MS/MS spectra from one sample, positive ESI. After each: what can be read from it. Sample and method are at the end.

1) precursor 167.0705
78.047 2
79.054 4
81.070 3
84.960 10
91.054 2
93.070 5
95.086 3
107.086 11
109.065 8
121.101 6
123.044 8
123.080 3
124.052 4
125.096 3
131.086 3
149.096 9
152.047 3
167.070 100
C9H11O3+; most likely C9H10O3 as [M+H]+. No structure assigned. It comes off at 207 s.
Assigned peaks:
- m/z 78.047 C6H6+•
- m/z 79.054 C6H7+
- m/z 81.070 C6H9+
- m/z 91.054 C7H7+
- m/z 93.070 C7H9+
- m/z 95.086 C7H11+
- m/z 109.065 C7H9O+
- m/z 123.044 C7H7O2+
- m/z 124.052 C7H8O2+•
- m/z 152.047 C8H8O3+•
- m/z 167.070 C9H11O3+ (precursor)

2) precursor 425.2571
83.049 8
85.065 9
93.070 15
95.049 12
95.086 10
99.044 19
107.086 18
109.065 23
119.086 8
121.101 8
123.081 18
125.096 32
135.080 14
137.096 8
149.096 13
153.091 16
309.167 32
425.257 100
By mass alone: 137.096 C9H13O+, 119.086 C9H11+, 109.065 C7H9O+, 107.086 C8H11+, 99.044 C5H7O2+, 95.086 C7H11+, 95.049 C6H7O+, 93.070 C7H9+, 85.065 C5H9O+, 83.049 C5H7O+. It comes off at 211 s.

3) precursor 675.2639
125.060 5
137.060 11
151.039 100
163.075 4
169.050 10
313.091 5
[M+H]+ of C34H42O14; a weak lead is COc1cc(CC(CO)C(CO)Cc2ccc(OC3OC(COC(=O)c4ccc(O)c(OC)c4)C(O)C(O)C3O)c(OC)c2)ccc1O or something close to it. Class: Lignan glycosides. It comes off at 212 s.
Assigned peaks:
- m/z 125.060 C7H9O2+
- m/z 137.060 C8H9O2+
- m/z 151.039 C8H7O3+
- m/z 163.075 C10H11O2+
- m/z 169.050 C8H9O4+
- m/z 313.091 C14H17O8+
Possible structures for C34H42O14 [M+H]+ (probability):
- COc1cc(CC(CO)C(CO)Cc2ccc(OC3OC(COC(=O)c4ccc(O)c(OC)c4)C(O)C(O)C3O)c(OC)c2)ccc1O: 41%
- other: 59%

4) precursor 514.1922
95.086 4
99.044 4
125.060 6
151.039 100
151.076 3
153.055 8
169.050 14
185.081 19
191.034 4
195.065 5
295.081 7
[M+NH4]+ of C23H28O12; a weak lead is COc1cc(C(=O)OCC2OC(Oc3cc(OC)c(OC)c(OC)c3)C(O)C(O)C2O)ccc1O or something close to it. It comes off at 201 s.
Assigned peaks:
- m/z 99.044 C5H7O2+
- m/z 125.060 C7H9O2+
- m/z 151.039 C8H7O3+
- m/z 153.055 C8H9O3+
- m/z 169.050 C8H9O4+
- m/z 185.081 C9H13O4+
- m/z 191.034 C10H7O4+
- m/z 195.065 C10H11O4+
- m/z 295.081 C14H15O7+
Possible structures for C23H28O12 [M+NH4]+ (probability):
- COc1cc(C(=O)OCC2OC(Oc3cc(OC)c(OC)c(OC)c3)C(O)C(O)C2O)ccc1O: 30%
- other: 70%

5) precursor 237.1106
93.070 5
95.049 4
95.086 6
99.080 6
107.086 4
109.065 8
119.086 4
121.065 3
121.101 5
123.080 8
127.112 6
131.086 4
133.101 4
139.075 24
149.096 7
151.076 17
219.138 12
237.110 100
C11H18NaO4+; most likely C11H18O4 as [M+Na]+. No structure assigned. This ion alone may not settle the call. It comes off at 213 s.
Assigned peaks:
- m/z 93.070 C7H9+
- m/z 95.049 C6H7O+
- m/z 95.086 C7H11+
- m/z 99.080 C6H11O+
- m/z 107.086 C8H11+
- m/z 109.065 C7H9O+
- m/z 119.086 C9H11+
- m/z 121.065 C8H9O+
- m/z 127.112 C8H15O+
- m/z 131.086 C10H11+
- m/z 139.075 C8H11O2+
- m/z 151.076 C9H11O2+
- m/z 237.110 C11H18NaO4+ (precursor)

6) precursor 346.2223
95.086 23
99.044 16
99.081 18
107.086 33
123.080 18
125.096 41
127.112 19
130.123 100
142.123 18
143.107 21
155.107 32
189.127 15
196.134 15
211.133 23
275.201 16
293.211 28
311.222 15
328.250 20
Ion formula probably C17H32NO6+. A better scan would help confirm this. It comes off at 207 s.
Assigned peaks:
- m/z 95.086 C7H11+
- m/z 99.044 C5H7O2+
- m/z 99.081 C6H11O+
- m/z 107.086 C8H11+
- m/z 127.112 C8H15O+
- m/z 143.107 C8H15O2+
- m/z 155.107 C9H15O2+
- m/z 189.127 C13H17O+
- m/z 196.134 C11H18NO2+
- m/z 211.133 C12H19O3+

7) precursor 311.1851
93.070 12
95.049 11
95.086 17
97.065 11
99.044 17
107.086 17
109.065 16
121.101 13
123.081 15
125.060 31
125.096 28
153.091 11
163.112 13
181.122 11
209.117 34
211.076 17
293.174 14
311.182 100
Probably not a sample metabolite as such: calcium adduct ion, CaC11H31N2O5+. It comes off at 191 s.

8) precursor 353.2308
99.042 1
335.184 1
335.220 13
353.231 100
Ion formula probably C18H34NaO5+. It comes off at 194 s.
Assigned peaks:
- m/z 99.042 C3H8NaO2+
- m/z 335.220 C18H32NaO4+
- m/z 353.231 C18H34NaO5+ (precursor)

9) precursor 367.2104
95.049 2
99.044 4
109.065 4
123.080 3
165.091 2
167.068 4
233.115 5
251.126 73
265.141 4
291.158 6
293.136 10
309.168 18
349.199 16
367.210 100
Probably not a sample metabolite as such: magnesium adduct ion, MgC16H36O5Cl+. It comes off at 204 s.

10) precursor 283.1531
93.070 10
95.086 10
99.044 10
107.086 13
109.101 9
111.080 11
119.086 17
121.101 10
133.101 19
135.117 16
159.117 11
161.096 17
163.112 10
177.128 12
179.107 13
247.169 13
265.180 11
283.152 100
Ranked ion formulas (unconfirmed): C15H23O5+, score 0.75. Assuming C15H23O5+: peaks explained: 179.107 C11H15O2+, 177.128 C12H17O+, 163.112 C11H15O+, 161.096 C11H13O+, 159.117 C12H15+, 135.117 C10H15+, 119.086 C9H11+, 111.080 C7H11O+, 109.101 C8H13+, 107.086 C8H11+, 99.044 C5H7O2+, 95.086 C7H11+, 93.070 C7H9+. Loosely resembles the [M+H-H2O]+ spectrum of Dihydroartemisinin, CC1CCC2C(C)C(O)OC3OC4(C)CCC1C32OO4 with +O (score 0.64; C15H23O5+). It comes off at 194 s.

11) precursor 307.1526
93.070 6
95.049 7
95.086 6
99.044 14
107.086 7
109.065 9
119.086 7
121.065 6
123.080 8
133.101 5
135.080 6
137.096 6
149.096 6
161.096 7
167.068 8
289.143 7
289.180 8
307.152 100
Ion formula probably C15H24NaO5+. It comes off at 195 s.
Assigned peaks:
- m/z 93.070 C7H9+
- m/z 95.049 C6H7O+
- m/z 95.086 C7H11+
- m/z 99.044 C5H7O2+
- m/z 107.086 C8H11+
- m/z 109.065 C7H9O+
- m/z 119.086 C9H11+
- m/z 121.065 C8H9O+
- m/z 137.096 C9H13O+
- m/z 161.096 C11H13O+
- m/z 167.068 C7H12NaO3+
- m/z 307.152 C15H24NaO5+ (precursor)

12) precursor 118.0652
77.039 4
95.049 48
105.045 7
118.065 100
Ion formula probably C8H8N+. It comes off at 199 s.

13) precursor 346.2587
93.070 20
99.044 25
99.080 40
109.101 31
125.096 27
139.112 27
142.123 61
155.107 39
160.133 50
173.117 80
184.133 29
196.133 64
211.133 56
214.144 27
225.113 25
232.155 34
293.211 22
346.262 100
Ranked ion formulas (unconfirmed): C18H36NO5+, score 0.81. If right, neutral C18H35NO5, [M+H]+. Assuming C18H36NO5+: peaks explained: 293.211 C18H29O3+, 232.155 C11H22NO4+, 214.144 C11H20NO3+, 184.133 C10H18NO2+, 173.117 C9H17O3+, 160.133 C8H18NO2+, 155.107 C9H15O2+, 142.123 C8H16NO+, 139.112 C9H15O+, 109.101 C8H13+, 99.080 C6H11O+, 99.044 C5H7O2+, 93.070 C7H9+. It comes off at 213 s.

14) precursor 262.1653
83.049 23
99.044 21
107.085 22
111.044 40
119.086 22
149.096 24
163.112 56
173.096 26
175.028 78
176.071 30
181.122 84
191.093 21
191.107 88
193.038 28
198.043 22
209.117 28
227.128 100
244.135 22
Ion formula probably C12H24NO5+. A better scan would help confirm this. It comes off at 203 s.
Assigned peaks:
- m/z 83.049 C5H7O+
- m/z 99.044 C5H7O2+
- m/z 107.085 C8H11+
- m/z 111.044 C6H7O2+
- m/z 119.086 C9H11+
- m/z 163.112 C11H15O+
- m/z 173.096 C12H13O+
- m/z 181.122 C11H17O2+
- m/z 191.107 C12H15O2+
- m/z 209.117 C12H17O3+
- m/z 227.128 C12H19O4+
Possible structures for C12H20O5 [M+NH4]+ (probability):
- 4-Oxododecanedioic acid, O=C(O)CCCCCCCC(=O)CCC(=O)O: 30%
- other: 70%

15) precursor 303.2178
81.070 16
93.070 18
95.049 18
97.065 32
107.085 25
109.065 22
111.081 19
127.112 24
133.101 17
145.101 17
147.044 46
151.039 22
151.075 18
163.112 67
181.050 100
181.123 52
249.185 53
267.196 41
Losses from the precursor: 2 H2O to 267.196, 3 H2O to 249.185. By mass alone: 111.081 C7H11O+, 97.065 C6H9O+, 95.049 C6H7O+, 93.070 C7H9+, 81.070 C6H9+. It comes off at 196 s.

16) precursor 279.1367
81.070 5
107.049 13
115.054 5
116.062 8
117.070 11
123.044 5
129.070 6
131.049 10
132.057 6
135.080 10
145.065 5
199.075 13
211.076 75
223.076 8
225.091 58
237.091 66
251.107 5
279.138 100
C19H19O2+; most likely C19H18O2 as [M+H]+. No structure assigned. It comes off at 206 s.
Assigned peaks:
- m/z 81.070 C6H9+
- m/z 107.049 C7H7O+
- m/z 115.054 C9H7+
- m/z 116.062 C9H8+•
- m/z 117.070 C9H9+
- m/z 123.044 C7H7O2+
- m/z 129.070 C10H9+
- m/z 131.049 C9H7O+
- m/z 145.065 C10H9O+
- m/z 199.075 C13H11O2+
- m/z 211.076 C14H11O2+
- m/z 223.076 C15H11O2+
- m/z 225.091 C15H13O2+
- m/z 237.091 C16H13O2+
- m/z 251.107 C17H15O2+
- m/z 279.138 C19H19O2+ (precursor)
Possible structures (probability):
- Oc1ccc2cc1Oc1ccc(cc1)CCC=CC=CC2 as [M+H]+: 26%
- Oc1ccc2cc1Oc1ccc(cc1)CCC=CC(O)CC2 as [M+H-H2O]+: 4%
- other: 70%

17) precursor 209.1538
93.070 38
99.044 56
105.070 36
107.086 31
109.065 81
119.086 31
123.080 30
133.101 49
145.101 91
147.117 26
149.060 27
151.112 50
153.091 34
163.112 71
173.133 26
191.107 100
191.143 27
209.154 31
The ion is C13H21O2+. May be an in-source fragment. It comes off at 203 s.
Assigned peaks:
- m/z 93.070 C7H9+
- m/z 99.044 C5H7O2+
- m/z 105.070 C8H9+
- m/z 107.086 C8H11+
- m/z 109.065 C7H9O+
- m/z 119.086 C9H11+
- m/z 151.112 C10H15O+
- m/z 153.091 C9H13O2+
- m/z 163.112 C11H15O+
- m/z 173.133 C13H17+
- m/z 191.143 C13H19O+
- m/z 209.154 C13H21O2+ (precursor)

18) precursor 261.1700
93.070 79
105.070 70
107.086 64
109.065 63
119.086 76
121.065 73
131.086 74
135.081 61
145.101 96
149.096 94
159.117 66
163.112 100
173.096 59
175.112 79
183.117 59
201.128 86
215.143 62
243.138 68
Ion formula probably C13H25O5+. It comes off at 192 s.
Assigned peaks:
- m/z 93.070 C7H9+
- m/z 105.070 C8H9+
- m/z 107.086 C8H11+
- m/z 109.065 C7H9O+
- m/z 119.086 C9H11+
- m/z 121.065 C8H9O+
- m/z 131.086 C10H11+
- m/z 159.117 C12H15+
- m/z 163.112 C11H15O+
- m/z 173.096 C12H13O+
- m/z 175.112 C12H15O+

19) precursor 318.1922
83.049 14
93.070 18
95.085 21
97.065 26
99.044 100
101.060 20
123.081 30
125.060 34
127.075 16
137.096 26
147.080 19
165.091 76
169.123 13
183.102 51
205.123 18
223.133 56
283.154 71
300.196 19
C15H28NO6+; most likely C15H24O6 as [M+NH4]+. No structure assigned. It comes off at 191 s.
Assigned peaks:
- m/z 83.049 C5H7O+
- m/z 93.070 C7H9+
- m/z 95.085 C7H11+
- m/z 97.065 C6H9O+
- m/z 99.044 C5H7O2+
- m/z 101.060 C5H9O2+
- m/z 125.060 C7H9O2+
- m/z 127.075 C7H11O2+
- m/z 137.096 C9H13O+
- m/z 147.080 C10H11O+
- m/z 165.091 C10H13O2+
- m/z 169.123 C10H17O2+
- m/z 183.102 C10H15O3+
- m/z 205.123 C13H17O2+
- m/z 223.133 C13H19O3+
- m/z 283.154 C15H23O5+

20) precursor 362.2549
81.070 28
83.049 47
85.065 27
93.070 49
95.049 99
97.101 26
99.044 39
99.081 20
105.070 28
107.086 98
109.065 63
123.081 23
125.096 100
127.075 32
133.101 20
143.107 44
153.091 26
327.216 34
[M+NH4]+ of C18H32O6; a weak lead is delta14-9-PhytoF, CCC(O)C=CC(O)C1CC(O)C(CCCCCCCC(=O)O)O1 or something close to it. It comes off at 201 s.
Assigned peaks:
- m/z 81.070 C6H9+
- m/z 83.049 C5H7O+
- m/z 85.065 C5H9O+
- m/z 93.070 C7H9+
- m/z 95.049 C6H7O+
- m/z 97.101 C7H13+
- m/z 99.044 C5H7O2+
- m/z 99.081 C6H11O+
- m/z 105.070 C8H9+
- m/z 107.086 C8H11+
- m/z 109.065 C7H9O+
- m/z 127.075 C7H11O2+
- m/z 143.107 C8H15O2+
- m/z 153.091 C9H13O2+
- m/z 327.216 C18H31O5+
Possible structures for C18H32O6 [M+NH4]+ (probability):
- delta14-9-PhytoF, CCC(O)C=CC(O)C1CC(O)C(CCCCCCCC(=O)O)O1: 13%
- delta10-13-PhytoF, CCC1OC(C(O)C=CC(O)CCCCCCCC(=O)O)CC1O: 5%
- delta14-10-PhytoF, CCC(O)C=CC1OC(C(O)CCCCCCCC(=O)O)CC1O: 4%
- other: 78%

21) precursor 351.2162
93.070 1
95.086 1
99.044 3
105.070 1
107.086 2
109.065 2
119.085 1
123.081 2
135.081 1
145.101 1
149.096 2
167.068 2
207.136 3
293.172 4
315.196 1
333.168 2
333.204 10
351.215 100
C18H32NaO5+; most likely C18H32O5 as [M+Na]+. No structure assigned. A better scan would help confirm this. It comes off at 200 s.
Assigned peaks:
- m/z 93.070 C7H9+
- m/z 95.086 C7H11+
- m/z 99.044 C5H7O2+
- m/z 105.070 C8H9+
- m/z 107.086 C8H11+
- m/z 109.065 C7H9O+
- m/z 119.085 C9H11+
- m/z 167.068 C7H12NaO3+
- m/z 207.136 C11H20NaO2+
- m/z 293.172 C15H26NaO4+
- m/z 333.204 C18H30NaO4+
- m/z 351.215 C18H32NaO5+ (precursor)

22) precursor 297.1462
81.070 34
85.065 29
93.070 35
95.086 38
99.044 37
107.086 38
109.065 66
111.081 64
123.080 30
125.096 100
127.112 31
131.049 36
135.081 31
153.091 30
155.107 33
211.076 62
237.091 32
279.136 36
Losses from the precursor: H2O to 279.136. Ranked ion formulas (unconfirmed): C12H26O6P+, score 0.71; C14H21N2O5+, score 0.20. If right, neutral C12H25O6P, [M+H]+. Assuming C12H26O6P+: peaks explained: 279.136 C12H24O5P+, 155.107 C9H15O2+, 153.091 C9H13O2+, 131.049 C9H7O+, 127.112 C8H15O+, 111.081 C7H11O+, 109.065 C7H9O+, 107.086 C8H11+, 99.044 C5H7O2+, 95.086 C7H11+, 93.070 C7H9+, 85.065 C5H9O+, 81.070 C6H9+. It comes off at 208 s.

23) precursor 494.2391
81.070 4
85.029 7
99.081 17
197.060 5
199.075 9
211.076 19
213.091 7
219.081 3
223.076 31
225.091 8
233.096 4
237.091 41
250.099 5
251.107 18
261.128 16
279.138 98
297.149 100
[M+NH4]+ of C25H32O9; a weak lead is OCC1OC(OC2CCc3ccc(O)c(c3)-c3cc(ccc3O)CCC(O)C2)C(O)C(O)C1O or something close to it. It comes off at 199 s.
Assigned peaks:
- m/z 85.029 C4H5O2+
- m/z 99.081 C6H11O+
- m/z 197.060 C13H9O2+
- m/z 199.075 C13H11O2+
- m/z 211.076 C14H11O2+
- m/z 213.091 C14H13O2+
- m/z 223.076 C15H11O2+
- m/z 225.091 C15H13O2+
- m/z 237.091 C16H13O2+
- m/z 251.107 C17H15O2+
- m/z 261.128 C19H17O+
- m/z 297.149 C19H21O3+
Possible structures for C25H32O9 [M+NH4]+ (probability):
- OCC1OC(OC2CCc3ccc(O)c(c3)-c3cc(ccc3O)CCC(O)C2)C(O)C(O)C1O: 26%
- other: 74%

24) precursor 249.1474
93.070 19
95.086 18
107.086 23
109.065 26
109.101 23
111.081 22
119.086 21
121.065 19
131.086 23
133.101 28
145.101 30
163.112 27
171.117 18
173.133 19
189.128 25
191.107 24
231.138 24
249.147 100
The ion is C15H21O3+. A better scan would help confirm this. It comes off at 210 s.
Assigned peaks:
- m/z 93.070 C7H9+
- m/z 95.086 C7H11+
- m/z 107.086 C8H11+
- m/z 109.065 C7H9O+
- m/z 109.101 C8H13+
- m/z 111.081 C7H11O+
- m/z 119.086 C9H11+
- m/z 121.065 C8H9O+
- m/z 131.086 C10H11+
- m/z 163.112 C11H15O+
- m/z 171.117 C13H15+
- m/z 173.133 C13H17+
- m/z 189.128 C13H17O+
- m/z 191.107 C12H15O2+
- m/z 231.138 C15H19O2+
- m/z 249.147 C15H21O3+ (precursor)

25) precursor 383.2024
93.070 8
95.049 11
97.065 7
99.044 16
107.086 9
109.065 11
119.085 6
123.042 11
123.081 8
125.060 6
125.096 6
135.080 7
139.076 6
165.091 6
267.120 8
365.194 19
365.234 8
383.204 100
Ion formula probably C18H32NaO7+. A better scan would help confirm this. It comes off at 194 s.
Assigned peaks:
- m/z 93.070 C7H9+
- m/z 95.049 C6H7O+
- m/z 97.065 C6H9O+
- m/z 99.044 C5H7O2+
- m/z 107.086 C8H11+
- m/z 109.065 C7H9O+
- m/z 119.085 C9H11+
- m/z 123.042 C5H8NaO2+
- m/z 125.060 C7H9O2+
- m/z 139.076 C8H11O2+
- m/z 165.091 C10H13O2+
- m/z 267.120 C12H20NaO5+
- m/z 365.194 C18H30NaO6+
- m/z 383.204 C18H32NaO7+ (precursor)

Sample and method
MS platform: Q Exactive
Run details: run type: blank
Dataset: Homechem LCMS data
